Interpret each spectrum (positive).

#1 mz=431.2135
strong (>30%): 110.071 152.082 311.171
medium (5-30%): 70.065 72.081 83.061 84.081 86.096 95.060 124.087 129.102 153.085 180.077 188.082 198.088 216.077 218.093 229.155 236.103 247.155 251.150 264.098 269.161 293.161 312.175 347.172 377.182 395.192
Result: Likely formula C18H30N4O8 ([M+H]+, ion C18H31N4O8+). Estimated probability 0.78. It comes off at 35 s.
Peak formulas, by exact mass: 70.065 C4H8N+ | 72.081 C4H10N+ | 83.061 C4H7N2+ | 84.081 C5H10N+ | 86.096 C5H12N+ | 95.060 C5H7N2+ | 110.071 C5H8N3+ | 124.087 C6H10N3+ | 129.102 C6H13N2O+ | 152.082 C7H10N3O+ | 180.077 C8H10N3O2+ | 188.082 C10H10N3O+ | 198.088 C8H12N3O3+ | 216.077 C11H10N3O2+ | 218.093 C11H12N3O2+ | 229.155 C11H21N2O3+ | 236.103 C11H14N3O3+ (loss of C7H17NO5) | 269.161 C12H21N4O3+ (loss of C6H10O5) | 377.182 C18H25N4O5+ (loss of 3 H2O) | 395.192 C18H27N4O6+ (loss of 2 H2O)
Possible structures for C18H30N4O8 [M+H]+ (probability): CC(C)CC(NC(=O)C(Cc1c[nH]cn1)NCC1(O)OC(CO)C(O)C1O)C(=O)O (in silico), p=0.06 | CC(C)CC(NC(=O)C(Cc1cnc[nH]1)NC1OC(CO)C(O)C(O)C1O)C(=O)O, p=0.05 | CCC(C)C(NC(=O)C(Cc1c[nH]cn1)NCC1(O)OC(CO)C(O)C1O)C(=O)O (in silico), p=0.03 | not listed, p=0.86

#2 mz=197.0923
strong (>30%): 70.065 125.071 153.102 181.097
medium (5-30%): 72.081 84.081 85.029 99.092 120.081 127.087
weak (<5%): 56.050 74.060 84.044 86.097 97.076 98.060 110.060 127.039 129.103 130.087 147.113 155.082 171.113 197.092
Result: Best ion formula, uncertain: C9H13N2O3+. May be an in-source fragment. Estimated probability 0.77. It comes off at 25 s.
Peak formulas, by exact mass: 70.065 C4H8N+ (loss of C5H5NO3) | 72.081 C4H10N+ (loss of C5H3NO3) | 84.081 C5H10N+ (loss of C4H3NO3) | 85.029 C4H5O2+ (loss of C5H8N2O) | 97.076 C5H9N2+ (loss of C4H4O3) | 99.092 C5H11N2+ (loss of C4H2O3) | 120.081 C8H10N+ (loss of CH3NO3) | 125.071 C6H9N2O+ (loss of C3H4O2) | 127.087 C6H11N2O+ (loss of C3H2O2) | 153.102 C8H13N2O+ (loss of CO2) | 197.092 precursor

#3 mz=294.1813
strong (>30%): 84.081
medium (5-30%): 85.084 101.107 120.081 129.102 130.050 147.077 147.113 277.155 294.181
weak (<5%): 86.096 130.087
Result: Tentatively Lysylphenylalanine, NCCCCC(N)C(=O)NC(Cc1ccccc1)C(=O)O or a related isomer (C15H23N3O3, [M+H]+). Class: Carboxylic acids and derivatives. Estimated probability 0.58. It comes off at 25 s.
Peak formulas, by exact mass: 84.081 C5H10N+ | 101.107 C5H13N2+ (loss of C10H11NO3) | 120.081 C8H10N+ (loss of C7H14N2O3) | 129.102 C6H13N2O+ (loss of C9H11NO2) | 130.050 C5H8NO3+ (loss of C10H16N2) | 147.077 C5H11N2O3+ (loss of C10H13N) | 147.113 C6H15N2O2+ (loss of C9H9NO) | 277.155 C15H21N2O3+ (loss of NH3) | 294.181 precursor
Possible structures for C15H23N3O3 [M+H]+ (probability): Lysylphenylalanine, NCCCCC(N)C(=O)NC(Cc1ccccc1)C(=O)O, p=0.58 | phenylalanyllysine, NCCCCC(NC(=O)C(N)Cc1ccccc1)C(=O)O, p=0.06 | not listed, p=0.36

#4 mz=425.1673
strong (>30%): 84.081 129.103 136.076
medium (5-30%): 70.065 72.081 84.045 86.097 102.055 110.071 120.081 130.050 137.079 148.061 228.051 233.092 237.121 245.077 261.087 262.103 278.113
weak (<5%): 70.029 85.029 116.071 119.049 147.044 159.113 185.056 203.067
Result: Tentatively Tyr-Asn-Glu, NC(=O)CC(NC(=O)C(N)Cc1ccc(O)cc1)C(=O)NC(CCC(=O)O)C(=O)O or a related isomer (C18H24N4O8, [M+H]+). Estimated probability 0.60. It comes off at 24 s.
Peak formulas, by exact mass: 70.065 C4H8N+ | 72.081 C4H10N+ | 84.045 C4H6NO+ | 84.081 C5H10N+ | 85.029 C4H5O2+ | 86.097 C5H12N+ | 102.055 C4H8NO2+ | 110.071 C5H8N3+ | 119.049 C8H7O+ | 120.081 C8H10N+ | 129.103 C6H13N2O+ | 130.050 C5H8NO3+ | 136.076 C8H10NO+ | 147.044 C9H7O2+ | 148.061 C5H10NO4+ | 159.113 C7H15N2O2+ | 228.051 C9H10NO6+ (loss of C9H15N3O2) | 233.092 C12H13N2O3+ (loss of C6H12N2O5) | 245.077 C9H13N2O6+ (loss of C9H12N2O2) | 261.087 C13H13N2O4+ (loss of C5H12N2O4) | 262.103 C9H16N3O6+ (loss of C9H9NO2) | 278.113 C13H16N3O4+ (loss of C5H9NO4)
Possible structures for C18H24N4O8 [M+H]+ (probability): Tyr-Asn-Glu, NC(=O)CC(NC(=O)C(N)Cc1ccc(O)cc1)C(=O)NC(CCC(=O)O)C(=O)O, p=0.60 | not listed, p=0.40

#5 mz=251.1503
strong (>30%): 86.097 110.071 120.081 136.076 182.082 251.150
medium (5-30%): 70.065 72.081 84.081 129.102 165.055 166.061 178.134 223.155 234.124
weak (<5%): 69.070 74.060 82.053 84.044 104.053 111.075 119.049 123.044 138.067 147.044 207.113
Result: Likely formula C12H18N4O2 ([M+H]+, ion C12H19N4O2+). Class: Carboxylic acids and derivatives. Estimated probability 0.75. It comes off at 25 s.
Peak formulas, by exact mass: 70.065 C4H8N+ (loss of C8H11N3O2) | 72.081 C4H10N+ (loss of C8H9N3O2) | 74.060 C3H8NO+ (loss of C9H11N3O) | 84.081 C5H10N+ (loss of C7H9N3O2) | 86.097 C5H12N+ (loss of C7H7N3O2) | 110.071 C5H8N3+ (loss of C7H11NO2) | 120.081 C8H10N+ (loss of C4H9N3O2) | 129.102 C6H13N2O+ (loss of C6H6N2O) | 136.076 C8H10NO+ (loss of C4H9N3O) | 166.061 C7H8N3O2+ (loss of C5H11N) | 178.134 C10H16N3+ (loss of C2H3NO2) | 207.113 C11H15N2O2+ (loss of CH4N2) | 223.155 C11H19N4O+ (loss of CO) | 234.124 C12H16N3O2+ (loss of NH3) | 251.150 precursor

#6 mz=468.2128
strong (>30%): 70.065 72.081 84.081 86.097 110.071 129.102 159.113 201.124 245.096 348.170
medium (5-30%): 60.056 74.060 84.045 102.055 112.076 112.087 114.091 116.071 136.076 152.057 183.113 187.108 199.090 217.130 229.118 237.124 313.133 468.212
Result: Formula candidates: C25H30N3O6+, score 0.73. The first would be C25H29N3O6 as [M+H]+. Assuming C25H30N3O6+: peaks explained: 348.170 C21H22N3O2+, 245.096 C18H13O+, 237.124 C12H17N2O3+, 229.118 C10H17N2O4+, 201.124 C9H17N2O3+, 187.108 C8H15N2O3+, 183.113 C9H15N2O2+, 159.113 C7H15N2O2+, 136.076 C8H10NO+, 129.102 C6H13N2O+, 116.071 C5H10NO2+, 114.091 C6H12NO+, 112.087 C5H10N3+, 112.076 C6H10NO+, 110.071 C5H8N3+, 102.055 C4H8NO2+, 86.097 C5H12N+, 84.081 C5H10N+, 84.045 C4H6NO+, 74.060 C3H8NO+, 72.081 C4H10N+, 70.065 C4H8N+. It comes off at 27 s.

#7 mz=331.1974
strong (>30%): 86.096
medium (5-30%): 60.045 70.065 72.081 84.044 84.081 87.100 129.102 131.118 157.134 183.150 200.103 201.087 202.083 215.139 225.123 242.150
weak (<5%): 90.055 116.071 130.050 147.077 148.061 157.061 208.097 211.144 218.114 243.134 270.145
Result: Tentatively Leu-Gln-Ala, CC(C)CC(N)C(=O)NC(CCC(N)=O)C(=O)NC(C)C(=O)O or a related isomer (C14H26N4O5, [M+H]+). Estimated probability 0.51. It comes off at 33 s.
Peak formulas, by exact mass: 60.045 C2H6NO+ | 70.065 C4H8N+ | 72.081 C4H10N+ | 84.044 C4H6NO+ | 84.081 C5H10N+ | 86.096 C5H12N+ | 90.055 C3H8NO2+ | 129.102 C6H13N2O+ | 131.118 C6H15N2O+ | 157.134 C8H17N2O+ (loss of C6H10N2O4) | 183.150 C10H19N2O+ (loss of C4H8N2O4) | 200.103 C8H14N3O3+ (loss of C6H13NO2) | 201.087 C8H13N2O4+ (loss of C6H14N2O) | 202.083 C7H12N3O4+ (loss of C7H15NO) | 215.139 C10H19N2O3+ (loss of C4H8N2O2) | 218.114 C8H16N3O4+ (loss of C6H11NO) | 225.123 C11H17N2O3+ (loss of C3H10N2O2) | 242.150 C11H20N3O3+ (loss of C3H7NO2) | 243.134 C11H19N2O4+ (loss of C3H8N2O) | 270.145 C12H20N3O4+ (loss of C2H7NO)

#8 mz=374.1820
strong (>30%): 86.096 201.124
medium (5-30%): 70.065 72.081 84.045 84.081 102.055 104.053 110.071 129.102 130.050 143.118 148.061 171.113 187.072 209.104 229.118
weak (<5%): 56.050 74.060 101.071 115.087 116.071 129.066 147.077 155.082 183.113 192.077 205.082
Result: Best ion formula, uncertain: C18H24N5O4+. Estimated probability 0.52. It comes off at 34 s.
Peak formulas, by exact mass: 56.050 C3H6N+ | 70.065 C4H8N+ | 72.081 C4H10N+ | 74.060 C3H8NO+ | 84.045 C4H6NO+ | 84.081 C5H10N+ | 86.096 C5H12N+ | 102.055 C4H8NO2+ | 110.071 C5H8N3+ | 129.066 C5H9N2O2+ | 129.102 C6H13N2O+ | 130.050 C5H8NO3+ | 143.118 C7H15N2O+ | 147.077 C5H11N2O3+ | 148.061 C5H10NO4+ | 171.113 C8H15N2O2+ | 183.113 C9H15N2O2+ (loss of C9H9N3O2) | 187.072 C7H11N2O4+ (loss of C11H13N3) | 192.077 C9H10N3O2+ (loss of C9H14N2O2) | 201.124 C9H17N2O3+ (loss of C9H7N3O) | 209.104 C9H13N4O2+ (loss of C9H11NO2) | 229.118 C10H17N2O4+ (loss of C8H7N3)

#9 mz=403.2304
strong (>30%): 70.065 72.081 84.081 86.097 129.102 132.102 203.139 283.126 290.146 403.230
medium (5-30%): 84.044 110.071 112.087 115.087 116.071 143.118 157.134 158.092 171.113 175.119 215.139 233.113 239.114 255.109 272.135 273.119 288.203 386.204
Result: Likely formula C16H30N6O6 ([M+H]+, ion C16H31N6O6+). Class: Polypeptides. This scan alone may not settle the call. Estimated probability 0.91. It comes off at 34 s.
Peak formulas, by exact mass: 70.065 C4H8N+ | 72.081 C4H10N+ | 84.044 C4H6NO+ | 84.081 C5H10N+ | 86.097 C5H12N+ | 110.071 C5H8N3+ | 112.087 C5H10N3+ | 115.087 C5H11N2O+ | 116.071 C5H10NO2+ | 129.102 C6H13N2O+ | 132.102 C6H14NO2+ | 143.118 C7H15N2O+ | 157.134 C8H17N2O+ | 158.092 C6H12N3O2+ | 171.113 C8H15N2O2+ | 175.119 C6H15N4O2+ | 203.139 C9H19N2O3+ | 215.139 C10H19N2O3+ (loss of C6H12N4O3) | 233.113 C9H17N2O5+ (loss of C7H14N4O) | 239.114 C10H15N4O3+ (loss of C6H16N2O3) | 255.109 C10H15N4O4+ (loss of C6H16N2O2) | 272.135 C10H18N5O4+ (loss of C6H13NO2) | 273.119 C10H17N4O5+ (loss of C6H14N2O) | 288.203 C12H26N5O3+ (loss of C4H5NO3) | 290.146 C10H20N5O5+ (loss of C6H11NO) | 386.204 C16H28N5O6+ (loss of NH3) | 403.230 precursor

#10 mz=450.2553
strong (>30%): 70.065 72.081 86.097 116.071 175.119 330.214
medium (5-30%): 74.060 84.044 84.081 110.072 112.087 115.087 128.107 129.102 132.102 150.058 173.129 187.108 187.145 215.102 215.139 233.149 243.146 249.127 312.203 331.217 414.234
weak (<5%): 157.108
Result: Likely formula C18H35N5O8 ([M+H]+, ion C18H36N5O8+). Estimated probability 0.76. It comes off at 32 s.
Peak formulas, by exact mass: 70.065 C4H8N+ | 72.081 C4H10N+ | 74.060 C3H8NO+ | 84.044 C4H6NO+ | 84.081 C5H10N+ | 86.097 C5H12N+ | 110.072 C5H8N3+ | 112.087 C5H10N3+ | 115.087 C5H11N2O+ | 116.071 C5H10NO2+ | 128.107 C7H14NO+ | 129.102 C6H13N2O+ | 132.102 C6H14NO2+ | 157.108 C6H13N4O+ | 173.129 C8H17N2O2+ | 175.119 C6H15N4O2+ | 187.108 C8H15N2O3+ | 187.145 C9H19N2O2+ | 215.102 C9H15N2O4+ | 215.139 C10H19N2O3+ | 233.149 C10H21N2O4+ | 243.146 C10H19N4O3+ | 330.214 C14H28N5O4+ (loss of C4H8O4) | 414.234 C18H32N5O6+ (loss of 2 H2O)

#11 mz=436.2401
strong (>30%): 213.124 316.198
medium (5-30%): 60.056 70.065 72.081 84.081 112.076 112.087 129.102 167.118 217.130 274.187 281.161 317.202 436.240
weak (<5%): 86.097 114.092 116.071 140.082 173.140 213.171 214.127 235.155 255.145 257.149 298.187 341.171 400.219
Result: Low-mass fragments fit 167.118 C9H15N2O+, 129.102 C6H13N2O+, 112.087 C5H10N3+, 112.076 C6H10NO+, 84.081 C5H10N+, 72.081 C4H10N+, 70.065 C4H8N+. Formula candidates: C17H34N5O8+, score 0.29. It comes off at 25 s.

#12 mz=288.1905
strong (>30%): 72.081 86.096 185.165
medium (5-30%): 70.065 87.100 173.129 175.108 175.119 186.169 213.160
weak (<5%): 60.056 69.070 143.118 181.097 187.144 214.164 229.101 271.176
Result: Tentatively Ile-Val-Gly, CCC(C)C(N)C(=O)NC(C(=O)NCC(=O)O)C(C)C or a related isomer (C13H25N3O4, [M+H]+). Class: Polypeptides. Estimated probability 0.51. It comes off at 30 s.
Peak formulas, by exact mass: 70.065 C4H8N+ | 72.081 C4H10N+ | 86.096 C5H12N+ | 143.118 C7H15N2O+ (loss of C6H11NO3) | 173.129 C8H17N2O2+ (loss of C5H9NO2) | 175.108 C7H15N2O3+ (loss of C6H11NO) | 185.165 C10H21N2O+ (loss of C3H5NO3) | 213.160 C11H21N2O2+ (loss of C2H5NO2)
Possible structures for C13H25N3O4 [M+H]+ (probability): Ile-Val-Gly, CCC(C)C(N)C(=O)NC(C(=O)NCC(=O)O)C(C)C, p=0.43 | Val-Ile-Gly, CCC(C)C(NC(=O)C(N)C(C)C)C(=O)NCC(=O)O, p=0.04 | not listed, p=0.53

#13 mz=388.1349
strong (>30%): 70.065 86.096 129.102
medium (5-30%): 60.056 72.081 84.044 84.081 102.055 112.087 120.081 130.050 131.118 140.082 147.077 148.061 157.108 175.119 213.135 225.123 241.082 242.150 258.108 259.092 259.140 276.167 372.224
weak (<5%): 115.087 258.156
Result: Likely formula C15H21N3O9 ([M+H]+, ion C15H22N3O9+). Estimated probability 0.71. It comes off at 25 s.
Peak formulas, by exact mass: 70.065 C4H8N+ | 72.081 C4H10N+ | 84.044 C4H6NO+ | 84.081 C5H10N+ | 86.096 C5H12N+ | 102.055 C4H8NO2+ | 112.087 C5H10N3+ | 115.087 C5H11N2O+ | 120.081 C8H10N+ | 129.102 C6H13N2O+ | 130.050 C5H8NO3+ | 131.118 C6H15N2O+ | 140.082 C6H10N3O+ | 147.077 C5H11N2O3+ | 148.061 C5H10NO4+ | 225.123 C11H17N2O3+ (loss of C4H5NO6) | 241.082 C10H13N2O5+ (loss of C5H9NO4) | 242.150 C11H20N3O3+ (loss of C4H2O6) | 258.108 C10H16N3O5+ (loss of C5H6O4) | 259.092 C10H15N2O6+ (loss of C5H7NO3)
Possible structures (probability): O=C(O)CCC(NC(=O)C(CCC(=O)O)NC(=O)C1CCC(=O)N1)C(=O)O as [M+H]+ (in silico), p=0.10 | H-Glu-Glu-Glu-OH, NC(CCC(=O)O)C(=O)NC(CCC(=O)O)C(=O)NC(CCC(=O)O)C(=O)O as [M+H-H2O]+, p=0.08 | not listed, p=0.82

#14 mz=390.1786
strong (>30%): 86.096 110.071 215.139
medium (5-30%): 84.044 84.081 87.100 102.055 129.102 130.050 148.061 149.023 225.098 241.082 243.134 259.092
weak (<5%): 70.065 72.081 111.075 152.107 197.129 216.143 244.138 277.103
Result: Best ion formula, uncertain: C18H24N5O5+. This scan alone may not settle the call. Estimated probability 0.73. It comes off at 30 s.
Peak formulas, by exact mass: 70.065 C4H8N+ | 84.044 C4H6NO+ | 84.081 C5H10N+ | 86.096 C5H12N+ | 102.055 C4H8NO2+ | 110.071 C5H8N3+ | 129.102 C6H13N2O+ | 130.050 C5H8NO3+ | 148.061 C5H10NO4+ | 149.023 C8H5O3+ | 197.129 C10H17N2O2+ (loss of C8H7N3O3) | 215.139 C10H19N2O3+ (loss of C8H5N3O2) | 225.098 C9H13N4O3+ (loss of C9H11NO2) | 241.082 C10H13N2O5+ (loss of C8H11N3) | 243.134 C11H19N2O4+ (loss of C7H5N3O) | 259.092 C8H13N5O5+•
Possible structures for C18H23N5O5 [M+H]+ (probability): NC(Cc1cnc[nH]1)C(=O)NC(CO)C(=O)NC(Cc1ccccc1)C(=O)O, p=0.39 | not listed, p=0.61

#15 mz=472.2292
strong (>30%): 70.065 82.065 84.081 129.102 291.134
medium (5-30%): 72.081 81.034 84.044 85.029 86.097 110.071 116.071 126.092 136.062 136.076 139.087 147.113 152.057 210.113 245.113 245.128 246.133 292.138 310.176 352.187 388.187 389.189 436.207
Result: Mass differences fit C6H10O5 to 310.176. Low-mass fragments fit 147.113 C6H15N2O2+, 139.087 C7H11N2O+, 136.076 C8H10NO+, 136.062 C5H6N5+, 129.102 C6H13N2O+, 126.092 C7H12NO+, 116.071 C5H10NO2+, 110.071 C5H8N3+, 86.097 C5H12N+, 85.029 C4H5O2+, 84.081 C5H10N+, 84.044 C4H6NO+, 82.065 C5H8N+, 81.034 C5H5O+, 72.081 C4H10N+, 70.065 C4H8N+. It comes off at 26 s.

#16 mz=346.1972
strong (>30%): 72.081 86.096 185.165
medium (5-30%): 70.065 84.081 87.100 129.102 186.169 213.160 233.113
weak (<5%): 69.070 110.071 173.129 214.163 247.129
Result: Likely formula C15H27N3O6 ([M+H]+, ion C15H28N3O6+). Class: Polypeptides. Estimated probability 0.98. It comes off at 32 s.
Peak formulas, by exact mass: 70.065 C4H8N+ | 72.081 C4H10N+ | 84.081 C5H10N+ | 86.096 C5H12N+ | 129.102 C6H13N2O+ | 185.165 C10H21N2O+ (loss of C5H7NO5) | 213.160 C11H21N2O2+ (loss of C4H7NO4) | 233.113 C9H17N2O5+ (loss of C6H11NO)
Possible structures for C15H27N3O6 [M+H]+ (probability): Val-Leu-Asp, CC(C)CC(NC(=O)C(N)C(C)C)C(=O)NC(CC(=O)O)C(=O)O, p=0.11 | Val-Ile-Asp, CCC(C)C(NC(=O)C(N)C(C)C)C(=O)NC(CC(=O)O)C(=O)O, p=0.05 | Leu-Val-Asp, CC(C)CC(N)C(=O)NC(C(=O)NC(CC(=O)O)C(=O)O)C(C)C, p=0.03 | not listed, p=0.81

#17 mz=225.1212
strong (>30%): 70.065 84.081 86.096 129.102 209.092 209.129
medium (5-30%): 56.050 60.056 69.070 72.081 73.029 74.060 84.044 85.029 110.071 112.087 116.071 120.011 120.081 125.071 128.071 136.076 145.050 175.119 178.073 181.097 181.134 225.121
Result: Likely formula C9H18N2O3 ([M+Na]+, ion C9H18N2NaO3+). Estimated probability 0.77. It comes off at 24 s.
Peak formulas, by exact mass: 56.050 C3H6N+ (loss of C6H12NNaO3) | 69.070 C5H9+ (loss of C4H9N2NaO3) | 70.065 C4H8N+ (loss of C5H10NNaO3) | 72.081 C4H10N+ (loss of C5H8NNaO3) | 73.029 C3H5O2+ (loss of C6H13N2NaO) | 74.060 C3H8NO+ (loss of C6H10NNaO2) | 84.044 C4H6NO+ (loss of C5H12NNaO2) | 84.081 C5H10N+ (loss of C4H8NNaO3) | 85.029 C4H5O2+ (loss of C5H13N2NaO) | 86.096 C5H12N+ (loss of C4H6NNaO3) | 116.071 C5H10NO2+ (loss of C4H8NNaO) | 120.081 C8H10N+ (loss of CH8NNaO3) | 125.071 C6H9N2O+ (loss of C3H9NaO2) | 128.071 C6H10NO2+ (loss of C3H8NNaO) | 129.102 C6H13N2O+ (loss of C3H5NaO2) | 136.076 C8H10NO+ (loss of CH8NNaO2) | 225.121 precursor

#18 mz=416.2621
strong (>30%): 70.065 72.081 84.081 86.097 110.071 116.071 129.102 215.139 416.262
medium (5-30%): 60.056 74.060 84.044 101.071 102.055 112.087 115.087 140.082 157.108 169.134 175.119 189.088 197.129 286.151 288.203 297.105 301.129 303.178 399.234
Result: Tentatively Ile-Gln-Arg, CCC(C)C(N)C(=O)NC(CCC(N)=O)C(=O)NC(CCCN=C(N)N)C(=O)O or a related isomer (C17H33N7O5, [M+H]+). Class: Polypeptides. Estimated probability 0.51. It comes off at 24 s.
Peak formulas, by exact mass: 70.065 C4H8N+ | 72.081 C4H10N+ | 74.060 C3H8NO+ | 84.044 C4H6NO+ | 84.081 C5H10N+ | 86.097 C5H12N+ | 101.071 C4H9N2O+ | 102.055 C4H8NO2+ | 110.071 C5H8N3+ | 112.087 C5H10N3+ | 115.087 C5H11N2O+ | 116.071 C5H10NO2+ | 129.102 C6H13N2O+ | 140.082 C6H10N3O+ | 157.108 C6H13N4O+ | 169.134 C9H17N2O+ | 175.119 C6H15N4O2+ | 197.129 C10H17N2O2+ | 215.139 C10H19N2O3+ | 286.151 C11H20N5O4+ (loss of C6H14N2O) | 288.203 C12H26N5O3+ (loss of C5H8N2O2) | 303.178 C11H23N6O4+ (loss of C6H11NO) | 399.234 C17H31N6O5+ (loss of NH3) | 416.262 precursor

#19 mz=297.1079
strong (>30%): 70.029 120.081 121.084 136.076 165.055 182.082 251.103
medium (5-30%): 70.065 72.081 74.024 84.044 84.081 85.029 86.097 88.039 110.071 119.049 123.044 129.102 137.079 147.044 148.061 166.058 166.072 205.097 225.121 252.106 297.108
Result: Tentatively NC(CC(=O)NC(Cc1ccc(O)cc1)C(=O)O)C(=O)O (C13H16N2O6, [M+H]+). Estimated probability 0.58. It comes off at 31 s.
Peak formulas, by exact mass: 70.029 C3H4NO+ | 70.065 C4H8N+ | 72.081 C4H10N+ | 74.024 C2H4NO2+ | 84.044 C4H6NO+ | 84.081 C5H10N+ | 85.029 C4H5O2+ | 86.097 C5H12N+ | 88.039 C3H6NO2+ | 119.049 C8H7O+ (loss of C5H10N2O5) | 120.081 C8H10N+ (loss of C5H7NO6) | 123.044 C7H7O2+ (loss of C6H10N2O4) | 129.102 C6H13N2O+ (loss of C7H4O5) | 136.076 C8H10NO+ (loss of C5H7NO5) | 147.044 C9H7O2+ (loss of C4H10N2O4) | 148.061 C5H10NO4+ (loss of C8H7NO2) | 165.055 C9H9O3+ (loss of C4H8N2O3) | 182.082 C9H12NO3+ (loss of C4H5NO3) | 205.097 C11H13N2O2+ (loss of C2H4O4) | 251.103 C12H15N2O4+ (loss of CH2O2) | 297.108 precursor
Possible structures for C13H16N2O6 [M+H]+ (probability): NC(CC(=O)NC(Cc1ccc(O)cc1)C(=O)O)C(=O)O, p=0.58 | Aspartyltyrosine, NC(CC(=O)O)C(=O)NC(Cc1ccc(O)cc1)C(=O)O, p=0.09 | not listed, p=0.33

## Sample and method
Source: Prevotella copri
MS platform: Q Exactive
Preparation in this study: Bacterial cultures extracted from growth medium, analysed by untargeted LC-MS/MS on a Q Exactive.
Treatment: bile acids added
Time: 72 h
Material: bacterial culture
Strain: G000157935 | Segatella copri DSM 18205
Title: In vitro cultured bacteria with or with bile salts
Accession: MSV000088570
